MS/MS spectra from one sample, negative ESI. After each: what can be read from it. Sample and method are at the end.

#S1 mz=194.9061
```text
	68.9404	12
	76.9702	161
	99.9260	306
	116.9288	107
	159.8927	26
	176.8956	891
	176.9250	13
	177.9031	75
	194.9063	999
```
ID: Likely inorganic or metal-containing ion. Estimated probability 0.80. RT 967 s. Collision energy 77.

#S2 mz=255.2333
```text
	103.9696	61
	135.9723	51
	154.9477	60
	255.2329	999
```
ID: Ion formula probably C16H31O2-. RT 967 s. Collision energy 77.

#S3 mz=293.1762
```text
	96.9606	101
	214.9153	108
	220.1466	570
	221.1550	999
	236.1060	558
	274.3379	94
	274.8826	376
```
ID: Tentative formulas, best first: C17H25O4- (62% of fragment height). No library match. RT 968 s. Collision energy 77.

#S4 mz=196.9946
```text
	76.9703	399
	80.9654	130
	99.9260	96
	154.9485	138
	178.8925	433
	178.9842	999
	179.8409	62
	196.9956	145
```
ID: Likely inorganic or metal-containing ion. Estimated probability 0.80. RT 968 s. Collision energy 77.

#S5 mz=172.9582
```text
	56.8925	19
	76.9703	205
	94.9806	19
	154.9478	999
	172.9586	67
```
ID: Likely inorganic or metal-containing ion. Estimated probability 0.80. RT 968 s. Collision energy 77.

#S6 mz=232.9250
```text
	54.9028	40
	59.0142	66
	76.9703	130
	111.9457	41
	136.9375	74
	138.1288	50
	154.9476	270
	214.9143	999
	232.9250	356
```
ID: Likely inorganic or metal-containing ion. Estimated probability 0.80. RT 968 s. Collision energy 77.

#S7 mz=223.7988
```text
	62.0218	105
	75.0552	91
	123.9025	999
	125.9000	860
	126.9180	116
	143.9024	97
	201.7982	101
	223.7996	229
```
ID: Likely inorganic or metal-containing ion. Estimated probability 0.65. RT 968 s. Collision energy 77.

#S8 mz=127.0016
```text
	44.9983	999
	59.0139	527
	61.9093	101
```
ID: Reads as salt cluster ion (C3H4O4Na-). Estimated probability 0.96. RT 969 s. Collision energy 77.

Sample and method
MS platform: Thermo Orbitrap Exploris 240
Run type: pooled QC
Sample metadata: material: Bacterial cells
Dataset: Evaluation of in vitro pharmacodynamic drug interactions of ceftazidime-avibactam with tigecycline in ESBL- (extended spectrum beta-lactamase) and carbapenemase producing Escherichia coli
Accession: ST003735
